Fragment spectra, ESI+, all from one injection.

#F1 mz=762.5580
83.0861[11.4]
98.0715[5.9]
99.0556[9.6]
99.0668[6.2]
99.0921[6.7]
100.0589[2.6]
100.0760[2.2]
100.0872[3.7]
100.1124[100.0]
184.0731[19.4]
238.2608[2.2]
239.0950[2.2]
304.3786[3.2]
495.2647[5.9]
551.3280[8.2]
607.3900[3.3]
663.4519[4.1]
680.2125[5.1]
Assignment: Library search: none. Formula: undetermined. Low-mass fragments fit 100.1124 C6H14N+, 99.0921 C5H11N2+, 99.0556 C4H7N2O+, 83.0861 C6H11+. Retention time: 28.0 min.

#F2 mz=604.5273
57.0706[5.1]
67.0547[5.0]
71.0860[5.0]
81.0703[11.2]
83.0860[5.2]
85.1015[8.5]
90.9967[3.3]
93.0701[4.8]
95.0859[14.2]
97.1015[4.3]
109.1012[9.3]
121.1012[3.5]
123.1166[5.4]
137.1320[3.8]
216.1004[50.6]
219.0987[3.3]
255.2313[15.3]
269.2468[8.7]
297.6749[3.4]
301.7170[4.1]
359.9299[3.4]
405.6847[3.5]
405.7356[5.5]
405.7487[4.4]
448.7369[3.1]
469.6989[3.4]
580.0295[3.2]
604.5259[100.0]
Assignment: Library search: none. Formula: undetermined. Low-mass fragments fit 137.1320 C10H17+, 123.1166 C9H15+, 121.1012 C9H13+, 109.1012 C8H13+, 97.1015 C7H13+, 95.0859 C7H11+, 93.0701 C7H9+, 85.1015 C6H13+, 83.0860 C6H11+, 81.0703 C6H9+, 71.0860 C5H11+, 67.0547 C5H7+, 57.0706 C4H9+. Retention time: 28.0 min.

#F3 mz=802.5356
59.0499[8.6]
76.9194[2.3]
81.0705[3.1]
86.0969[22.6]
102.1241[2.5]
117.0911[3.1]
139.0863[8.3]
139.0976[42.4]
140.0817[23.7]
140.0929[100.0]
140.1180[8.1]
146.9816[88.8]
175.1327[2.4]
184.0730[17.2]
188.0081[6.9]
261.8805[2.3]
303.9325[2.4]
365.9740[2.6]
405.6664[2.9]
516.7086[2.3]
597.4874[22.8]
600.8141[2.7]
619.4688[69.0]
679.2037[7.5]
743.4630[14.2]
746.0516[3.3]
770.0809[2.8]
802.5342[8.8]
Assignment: Tentative composition C44H78NNaO8P+. Retention time: 28.0 min.
Annotated peaks: 802.5342 = C44H78NNaO8P+ precursor; 743.4630 = C41H69NaO8P+; 188.0081 = C4H8NNaO4P+; 146.9816 = C2H5NaO4P+; 86.0969 = C5H12N+; 59.0499 = C3H7O+

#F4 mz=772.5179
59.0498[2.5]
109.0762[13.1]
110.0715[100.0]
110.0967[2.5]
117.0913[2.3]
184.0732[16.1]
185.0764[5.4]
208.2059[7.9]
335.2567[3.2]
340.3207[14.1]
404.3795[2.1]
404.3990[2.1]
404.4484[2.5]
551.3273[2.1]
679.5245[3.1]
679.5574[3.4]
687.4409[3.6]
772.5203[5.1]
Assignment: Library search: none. Formula: undetermined. Low-mass fragments fit 110.0715 C5H8N3+, 109.0762 C6H9N2+. Often a marker: 110.0715 (histidine immonium); isomers are possible. Retention time: 28.1 min.

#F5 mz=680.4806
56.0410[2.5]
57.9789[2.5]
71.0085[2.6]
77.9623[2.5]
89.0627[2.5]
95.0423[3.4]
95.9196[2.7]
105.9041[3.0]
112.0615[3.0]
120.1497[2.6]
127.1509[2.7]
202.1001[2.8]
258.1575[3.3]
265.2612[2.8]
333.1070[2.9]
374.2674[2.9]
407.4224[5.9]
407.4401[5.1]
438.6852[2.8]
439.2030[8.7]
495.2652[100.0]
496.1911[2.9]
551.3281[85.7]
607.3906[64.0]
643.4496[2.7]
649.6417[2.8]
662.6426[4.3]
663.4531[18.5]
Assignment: Tentatively Tris(2,4-di-tert-butylphenyl)phosphate, CC(C)(C)c1ccc(OP(=O)(Oc2ccc(C(C)(C)C)cc2C(C)(C)C)Oc2ccc(C(C)(C)C)cc2C(C)(C)C)c(C(C)(C)C)c1 (C42H63O4P, [M+NH4]+). Retention time: 28.1 min.
Structure candidates for C42H63O4P [M+NH4]+, most likely first: 0.68 Tris(2,4-di-tert-butylphenyl)phosphate, CC(C)(C)c1ccc(OP(=O)(Oc2ccc(C(C)(C)C)cc2C(C)(C)C)Oc2ccc(C(C)(C)C)cc2C(C)(C)C)c(C(C)(C)C)c1; 0.04 tris(3,5-ditert-butylphenyl) phosphate, CC(C)(C)c1cc(OP(=O)(Oc2cc(C(C)(C)C)cc(C(C)(C)C)c2)Oc2cc(C(C)(C)C)cc(C(C)(C)C)c2)cc(C(C)(C)C)c1; 0.28 not listed
Annotated peaks: 663.4531 = C42H64O4P+; 607.3906 = C38H56O4P+; 551.3281 = C34H48O4P+; 495.2652 = C30H40O4P+; 439.2030 = C26H32O4P+

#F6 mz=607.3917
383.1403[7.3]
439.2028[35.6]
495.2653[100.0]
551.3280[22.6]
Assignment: Likely formula C38H55O4P ([M+H]+, ion C38H56O4P+). Retention time: 28.1 min.
Structure candidates for C38H55O4P [M+H]+, most likely first: 0.16 CC(C)(C)c1ccc(OP(=O)(Oc2ccc(C(C)(C)C)cc2C(C)(C)C)Oc2ccc(C(C)(C)C)cc2C(C)(C)C)cc1 (in silico); 0.04 (2-tert-butylphenyl) bis(2,4-ditert-butylphenyl) phosphate, CC(C)(C)c1ccc(OP(=O)(Oc2ccccc2C(C)(C)C)Oc2ccc(C(C)(C)C)cc2C(C)(C)C)c(C(C)(C)C)c1; 0.80 not listed
Annotated peaks: 551.3280 = C34H48O4P+; 495.2653 = C30H40O4P+; 439.2028 = C26H32O4P+; 383.1403 = C22H24O4P+

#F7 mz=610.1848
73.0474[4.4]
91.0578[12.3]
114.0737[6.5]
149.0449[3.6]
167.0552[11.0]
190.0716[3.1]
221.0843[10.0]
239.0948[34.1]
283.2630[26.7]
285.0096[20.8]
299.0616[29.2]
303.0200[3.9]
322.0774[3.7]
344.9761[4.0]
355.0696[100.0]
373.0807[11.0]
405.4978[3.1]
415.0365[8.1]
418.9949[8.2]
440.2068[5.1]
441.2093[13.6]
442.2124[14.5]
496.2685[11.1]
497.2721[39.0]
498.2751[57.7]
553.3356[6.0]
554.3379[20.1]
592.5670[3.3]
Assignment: Likely siloxane background ion. Retention time: 28.1 min.

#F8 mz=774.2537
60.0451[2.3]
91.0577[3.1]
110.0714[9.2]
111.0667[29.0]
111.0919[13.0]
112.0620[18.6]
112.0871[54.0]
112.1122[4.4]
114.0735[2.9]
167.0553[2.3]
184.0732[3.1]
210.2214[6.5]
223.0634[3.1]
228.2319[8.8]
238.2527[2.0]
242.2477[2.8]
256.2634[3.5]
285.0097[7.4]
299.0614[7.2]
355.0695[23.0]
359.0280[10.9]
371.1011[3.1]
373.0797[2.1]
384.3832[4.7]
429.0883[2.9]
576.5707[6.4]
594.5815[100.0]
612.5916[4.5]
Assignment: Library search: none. Formula: undetermined. Low-mass fragments fit 112.0871 C5H10N3+, 111.0919 C6H11N2+, 111.0667 C4H7N4+, 110.0714 C5H8N3+. Retention time: 28.1 min.

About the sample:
Source: Euploea core
Mass spectrometer: Q Exactive
Study design: Untargeted metabolomics of a gut segment (midgut, MG1) from the butterfly Euploea core.
Data set: Euploeacore ECMG1gutsegment untargeted mzxml
Accession: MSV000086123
